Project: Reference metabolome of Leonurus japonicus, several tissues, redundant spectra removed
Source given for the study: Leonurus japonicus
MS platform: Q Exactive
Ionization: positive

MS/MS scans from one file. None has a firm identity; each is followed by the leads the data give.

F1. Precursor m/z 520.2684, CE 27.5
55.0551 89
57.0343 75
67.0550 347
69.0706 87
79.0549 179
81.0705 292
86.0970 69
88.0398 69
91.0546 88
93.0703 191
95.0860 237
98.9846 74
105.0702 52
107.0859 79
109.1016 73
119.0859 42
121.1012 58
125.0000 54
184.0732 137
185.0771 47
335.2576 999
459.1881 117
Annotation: A weak lead: LPS 18:3, C24H42NO9P, [M+H]+.
Assigned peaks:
  335.2576 C21H35O3+
  184.0732 C5H15NO4P+
  125.0000 C2H6O4P+
  121.1012 C9H13+
  119.0859 C9H11+
  109.1016 C8H13+
  107.0859 C8H11+
  105.0702 C8H9+
  98.9846 H4O4P+
  95.0860 C7H11+
  93.0703 C7H9+
  91.0546 C7H7+
  88.0398 C3H6NO2+
  86.0970 C5H12N+
  81.0705 C6H9+
  79.0549 C6H7+
  69.0706 C5H9+
  67.0550 C5H7+
  57.0343 C3H5O+
  55.0551 C4H7+

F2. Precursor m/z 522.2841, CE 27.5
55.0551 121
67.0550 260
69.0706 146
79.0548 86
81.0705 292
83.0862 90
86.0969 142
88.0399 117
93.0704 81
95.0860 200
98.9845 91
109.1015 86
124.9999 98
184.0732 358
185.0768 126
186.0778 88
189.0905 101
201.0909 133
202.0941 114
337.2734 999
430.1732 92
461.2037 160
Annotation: A weak lead: LPS 18:2, C24H44NO9P, [M+H]+.
Assigned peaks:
  337.2734 C21H37O3+
  201.0909 C13H13O2+
  189.0905 C12H13O2+
  184.0732 C5H15NO4P+
  124.9999 C2H6O4P+
  109.1015 C8H13+
  98.9845 H4O4P+
  95.0860 C7H11+
  93.0704 C7H9+
  88.0399 C3H6NO2+
  86.0969 C5H12N+
  83.0862 C6H11+
  81.0705 C6H9+
  79.0548 C6H7+
  69.0706 C5H9+
  67.0550 C5H7+
  55.0551 C4H7+

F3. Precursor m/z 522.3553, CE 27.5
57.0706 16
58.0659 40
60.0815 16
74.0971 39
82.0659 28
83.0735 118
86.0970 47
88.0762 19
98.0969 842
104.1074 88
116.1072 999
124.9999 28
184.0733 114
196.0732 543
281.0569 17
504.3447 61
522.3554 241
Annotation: Tentative composition C26H53NO7P+.
Assigned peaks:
  522.3554 C26H53NO7P+ (precursor)
  504.3447 C26H51NO6P+
  196.0732 C6H15NO4P+
  184.0733 C5H15NO4P+
  116.1072 C6H14NO+
  104.1074 C5H14NO+
  98.0969 C6H12N+
  86.0970 C5H12N+
  58.0659 C3H8N+

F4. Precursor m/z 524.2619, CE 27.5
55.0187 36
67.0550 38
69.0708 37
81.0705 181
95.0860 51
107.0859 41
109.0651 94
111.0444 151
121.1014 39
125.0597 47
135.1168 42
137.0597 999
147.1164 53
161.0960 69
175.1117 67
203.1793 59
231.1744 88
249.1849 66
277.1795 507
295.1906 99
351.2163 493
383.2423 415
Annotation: Neutral losses: C2H8NO4P to 383.2423. Ranked ion formulas (unconfirmed): C23H43NO10P+ (score 0.53, explains 94%); C28H39NNaO7+ (score 0.14, explains 94%). If C23H43NO10P+: fragments: 383.2423 C21H35O6+, 351.2163 C20H31O5+, 295.1906 C17H27O4+, 277.1795 C17H25O3+, 249.1849 C16H25O2+, 231.1744 C16H23O+, 203.1793 C15H23+, 175.1117 C12H15O+, 161.0960 C11H13O+, 147.1164 C11H15+, 137.0597 C8H9O2+, 135.1168 C10H15+, 125.0597 C7H9O2+, 111.0444 C6H7O2+, 109.0651 C7H9O+, 107.0859 C8H11+, 95.0860 C7H11+, 81.0705 C6H9+.

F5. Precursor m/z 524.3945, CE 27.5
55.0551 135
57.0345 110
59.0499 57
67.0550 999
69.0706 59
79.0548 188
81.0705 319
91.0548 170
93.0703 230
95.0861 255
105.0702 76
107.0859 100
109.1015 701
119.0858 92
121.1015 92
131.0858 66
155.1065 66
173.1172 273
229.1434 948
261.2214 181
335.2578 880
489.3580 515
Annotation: Tentative composition C30H54NO6+.
Assigned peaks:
  489.3580 C30H49O5+
  335.2578 C21H35O3+
  261.2214 C18H29O+
  229.1434 C12H21O4+
  173.1172 C9H17O3+
  155.1065 C9H15O2+
  131.0858 C10H11+
  121.1015 C9H13+
  119.0858 C9H11+
  109.1015 C8H13+
  107.0859 C8H11+
  105.0702 C8H9+
  95.0861 C7H11+
  93.0703 C7H9+
  91.0548 C7H7+
  81.0705 C6H9+
  79.0548 C6H7+
  69.0706 C5H9+
  67.0550 C5H7+
  59.0499 C3H7O+
  57.0345 C3H5O+
  55.0551 C4H7+

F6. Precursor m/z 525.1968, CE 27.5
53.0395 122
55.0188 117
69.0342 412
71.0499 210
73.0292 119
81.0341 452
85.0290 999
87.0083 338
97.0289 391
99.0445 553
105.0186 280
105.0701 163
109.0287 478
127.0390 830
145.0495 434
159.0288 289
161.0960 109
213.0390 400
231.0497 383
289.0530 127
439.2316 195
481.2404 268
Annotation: Ion C25H33O12+, likely [M+H]+ of C25H32O12; structure open.
Assigned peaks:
  231.0497 C9H11O7+
  213.0390 C9H9O6+
  161.0960 C11H13O+
  159.0288 C6H7O5+
  145.0495 C6H9O4+
  127.0390 C6H7O3+
  109.0287 C6H5O2+
  105.0701 C8H9+
  105.0186 C3H5O4+
  99.0445 C5H7O2+
  97.0289 C5H5O2+
  87.0083 C3H3O3+
  85.0290 C4H5O2+
  81.0341 C5H5O+
  73.0292 C3H5O2+
  71.0499 C4H7O+
  69.0342 C4H5O+
  55.0188 C3H3O+
  53.0395 C4H5+

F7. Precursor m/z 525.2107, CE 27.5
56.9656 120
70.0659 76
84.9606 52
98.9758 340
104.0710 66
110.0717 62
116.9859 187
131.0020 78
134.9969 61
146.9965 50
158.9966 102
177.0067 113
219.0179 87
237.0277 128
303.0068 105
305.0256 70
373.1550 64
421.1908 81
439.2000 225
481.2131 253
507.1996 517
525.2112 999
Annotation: Neutral losses: H2O to 507.1996. By mass alone: 110.0717 C5H8N3+, 104.0710 C4H10NO2+.

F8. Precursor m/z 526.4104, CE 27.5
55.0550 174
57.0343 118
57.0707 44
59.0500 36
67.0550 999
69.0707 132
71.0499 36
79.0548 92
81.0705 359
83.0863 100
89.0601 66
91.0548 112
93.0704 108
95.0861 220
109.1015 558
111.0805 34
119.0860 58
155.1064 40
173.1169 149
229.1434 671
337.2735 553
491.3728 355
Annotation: Tentative composition C30H56NO6+.
Assigned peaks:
  491.3728 C30H51O5+
  337.2735 C21H37O3+
  229.1434 C12H21O4+
  173.1169 C9H17O3+
  155.1064 C9H15O2+
  119.0860 C9H11+
  109.1015 C8H13+
  95.0861 C7H11+
  93.0704 C7H9+
  91.0548 C7H7+
  83.0863 C6H11+
  81.0705 C6H9+
  79.0548 C6H7+
  69.0707 C5H9+
  67.0550 C5H7+
  57.0707 C4H9+
  57.0343 C3H5O+
  55.0550 C4H7+
